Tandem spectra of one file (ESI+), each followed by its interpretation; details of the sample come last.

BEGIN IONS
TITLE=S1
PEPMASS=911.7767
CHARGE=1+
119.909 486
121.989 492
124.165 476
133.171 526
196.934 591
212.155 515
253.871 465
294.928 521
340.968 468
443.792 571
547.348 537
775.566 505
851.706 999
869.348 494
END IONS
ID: Tentative composition C57H103N2O6+. This ion alone may not settle the call. RT 26.8 min.

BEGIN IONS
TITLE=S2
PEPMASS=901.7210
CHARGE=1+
95.085 19 C7H11+
109.101 15 C8H13+
121.101 10
123.117 13
135.117 10
163.148 8
263.237 29 C18H31O+
303.229 22 C18H32NaO2+
597.487 18 C39H65O4+
599.503 258 C39H67O4+
600.507 88
601.517 25
619.470 28
620.467 8
621.485 360
622.488 123
623.499 31 C39H68NaO4+
624.503 8
901.724 999 C57H98NaO6+ precursor
END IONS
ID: Tentative composition C57H98NaO6+. RT 26.8 min.

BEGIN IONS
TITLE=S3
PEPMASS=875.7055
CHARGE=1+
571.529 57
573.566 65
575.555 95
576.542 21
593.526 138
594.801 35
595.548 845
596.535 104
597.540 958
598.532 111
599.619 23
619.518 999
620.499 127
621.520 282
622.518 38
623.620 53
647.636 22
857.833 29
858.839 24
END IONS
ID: Composition C55H96NaO6+; not identified further. This scan alone may not settle the call. RT 26.9 min.

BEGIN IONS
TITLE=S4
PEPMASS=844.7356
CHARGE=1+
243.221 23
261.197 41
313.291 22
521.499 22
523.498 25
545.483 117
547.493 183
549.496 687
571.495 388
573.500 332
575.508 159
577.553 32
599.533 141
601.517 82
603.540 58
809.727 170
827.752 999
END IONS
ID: Composition C53H98NO6+; not identified further. RT 26.9 min.

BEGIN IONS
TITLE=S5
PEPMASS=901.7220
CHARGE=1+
595.573 76
597.558 207
598.626 26
599.583 69
600.554 21
601.633 71
619.550 575
620.584 79
621.556 999 C41H74NaO2+
622.521 132
623.548 693
624.544 88
625.684 22
645.554 247 C43H74NaO2+
646.608 36
647.550 92
673.604 22
883.855 50
884.931 27
END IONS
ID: Ion C57H98NaO6+, likely [M+Na]+ of C57H98O6; structure open. Class: Glycerolipids. This scan alone may not settle the call. RT 26.9 min.

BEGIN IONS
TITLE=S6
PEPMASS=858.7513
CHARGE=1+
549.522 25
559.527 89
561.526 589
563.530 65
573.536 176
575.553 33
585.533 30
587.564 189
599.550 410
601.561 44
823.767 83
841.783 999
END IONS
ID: Tentative composition C54H100NO6+. RT 27.0 min.

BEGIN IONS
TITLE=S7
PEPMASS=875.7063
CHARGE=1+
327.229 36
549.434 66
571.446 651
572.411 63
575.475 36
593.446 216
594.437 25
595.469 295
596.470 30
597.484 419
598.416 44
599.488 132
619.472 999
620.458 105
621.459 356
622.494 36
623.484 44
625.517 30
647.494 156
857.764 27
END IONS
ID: Composition C55H96NaO6+; not identified further. This scan alone may not settle the call. RT 27.0 min.

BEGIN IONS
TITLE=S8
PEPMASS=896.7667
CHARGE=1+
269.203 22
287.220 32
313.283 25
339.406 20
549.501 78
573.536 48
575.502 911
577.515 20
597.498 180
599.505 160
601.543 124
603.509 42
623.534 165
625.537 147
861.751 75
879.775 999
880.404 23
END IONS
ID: Composition C57H102NO6+; not identified further. RT 27.0 min.

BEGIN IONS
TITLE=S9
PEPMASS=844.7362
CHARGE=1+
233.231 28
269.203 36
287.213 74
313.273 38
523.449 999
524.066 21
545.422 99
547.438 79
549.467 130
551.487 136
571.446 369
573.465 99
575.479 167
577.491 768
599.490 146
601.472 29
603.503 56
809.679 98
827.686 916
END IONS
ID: Tentative composition C53H98NO6+. Much of the strong signal is not assigned to this ion. RT 27.0 min.

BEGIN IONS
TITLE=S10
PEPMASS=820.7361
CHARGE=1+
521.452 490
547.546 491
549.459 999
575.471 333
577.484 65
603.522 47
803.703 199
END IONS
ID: Composition C51H98NO6+; not identified further. This scan alone may not settle the call. Much of the strong signal is not assigned to this ion. RT 27.1 min.

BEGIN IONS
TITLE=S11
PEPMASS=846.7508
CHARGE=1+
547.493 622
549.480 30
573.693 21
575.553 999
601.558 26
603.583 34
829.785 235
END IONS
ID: Tentative composition C53H100NO6+. RT 27.1 min.

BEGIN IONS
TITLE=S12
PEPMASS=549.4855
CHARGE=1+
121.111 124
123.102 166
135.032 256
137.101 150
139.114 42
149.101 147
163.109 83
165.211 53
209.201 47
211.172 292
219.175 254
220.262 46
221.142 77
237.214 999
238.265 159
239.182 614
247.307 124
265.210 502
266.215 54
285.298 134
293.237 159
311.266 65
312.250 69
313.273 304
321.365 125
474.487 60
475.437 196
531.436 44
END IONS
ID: Composition C35H65O4+; not identified further. This scan alone may not settle the call. RT 27.1 min.

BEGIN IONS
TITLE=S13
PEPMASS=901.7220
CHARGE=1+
327.222 40
575.506 92
576.610 22
577.536 24
578.512 22
597.506 999
598.502 140
599.514 92 C41H68NaO+
619.475 146
620.514 22
621.519 635 C40H70NaO3+
622.522 85
623.584 64
645.508 987 C40H69O6+
646.508 157
647.509 106
883.789 36
END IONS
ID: Ion C57H98NaO6+, likely [M+Na]+ of C57H98O6; structure open. Class: Glycerolipids. This scan alone may not settle the call. RT 27.1 min.

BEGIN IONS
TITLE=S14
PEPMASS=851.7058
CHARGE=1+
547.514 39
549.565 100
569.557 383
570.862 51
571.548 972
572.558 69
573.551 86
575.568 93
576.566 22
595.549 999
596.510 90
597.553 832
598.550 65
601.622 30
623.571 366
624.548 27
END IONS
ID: Composition C53H96NaO6+; not identified further. This scan alone may not settle the call. RT 27.1 min.

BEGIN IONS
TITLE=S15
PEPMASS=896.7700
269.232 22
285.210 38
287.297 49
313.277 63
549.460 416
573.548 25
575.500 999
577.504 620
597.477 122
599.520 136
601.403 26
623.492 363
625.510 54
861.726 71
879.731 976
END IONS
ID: Tentative composition C57H102NO6+. This scan alone may not settle the call. RT 27.2 min.

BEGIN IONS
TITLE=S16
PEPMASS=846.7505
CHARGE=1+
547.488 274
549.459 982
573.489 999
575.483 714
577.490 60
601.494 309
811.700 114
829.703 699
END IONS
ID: Composition C53H100NO6+; not identified further. This scan alone may not settle the call. Much of the strong signal is not assigned to this ion. RT 27.2 min.

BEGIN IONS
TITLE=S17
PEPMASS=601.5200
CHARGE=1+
91.054 54 C7H7+
93.069 175 C7H9+
95.085 655 C7H11+
97.101 185 C7H13+
105.070 49 C8H9+
107.085 166 C8H11+
109.101 435 C8H13+
111.116 95 C8H15+
119.085 65 C9H11+
121.101 328 C9H13+
123.117 250 C9H15+
133.101 112 C10H13+
135.117 306 C10H15+
137.132 127 C10H17+
147.117 94 C11H15+
149.132 190 C11H17+
151.148 66 C11H19+
153.127 51 C10H17O+
161.132 100 C12H17+
163.148 113 C12H19+
165.163 44 C12H21+
175.148 89 C13H19+
245.226 82 C18H29+
247.242 84 C18H31+
263.237 227 C18H31O+
265.252 153 C18H33O+
545.491 54 C36H65O3+ (C3H4O lost)
601.517 999 C39H69O4+ precursor
END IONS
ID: Ion C39H69O4+, likely [M+H-H2O]+ of C39H70O5; structure open. RT 27.3 min.

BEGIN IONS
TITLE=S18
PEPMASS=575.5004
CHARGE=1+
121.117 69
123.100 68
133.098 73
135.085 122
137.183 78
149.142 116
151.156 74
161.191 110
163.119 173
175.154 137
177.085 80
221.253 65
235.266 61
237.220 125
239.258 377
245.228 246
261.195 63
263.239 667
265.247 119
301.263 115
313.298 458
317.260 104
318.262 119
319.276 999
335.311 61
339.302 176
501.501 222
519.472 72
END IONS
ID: Tentative composition C37H67O4+. RT 27.3 min.

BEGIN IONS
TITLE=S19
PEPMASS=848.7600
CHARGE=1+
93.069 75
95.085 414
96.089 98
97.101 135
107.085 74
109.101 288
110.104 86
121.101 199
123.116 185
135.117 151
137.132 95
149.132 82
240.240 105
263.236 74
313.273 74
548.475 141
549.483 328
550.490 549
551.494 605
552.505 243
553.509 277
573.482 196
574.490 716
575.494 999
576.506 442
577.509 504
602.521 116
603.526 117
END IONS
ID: Composition C53H100NO6+; not identified further. The selected precursor is its M+2 isotope peak. RT 27.3 min.

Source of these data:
Source: Homo sapiens
MS platform: LTQ Velos ETD
Preparation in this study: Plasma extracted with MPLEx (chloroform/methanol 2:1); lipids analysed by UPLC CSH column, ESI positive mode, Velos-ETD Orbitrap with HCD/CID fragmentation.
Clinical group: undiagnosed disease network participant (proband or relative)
Material: blood plasma
Method: LC-MS/MS lipidomics, positive mode
Project: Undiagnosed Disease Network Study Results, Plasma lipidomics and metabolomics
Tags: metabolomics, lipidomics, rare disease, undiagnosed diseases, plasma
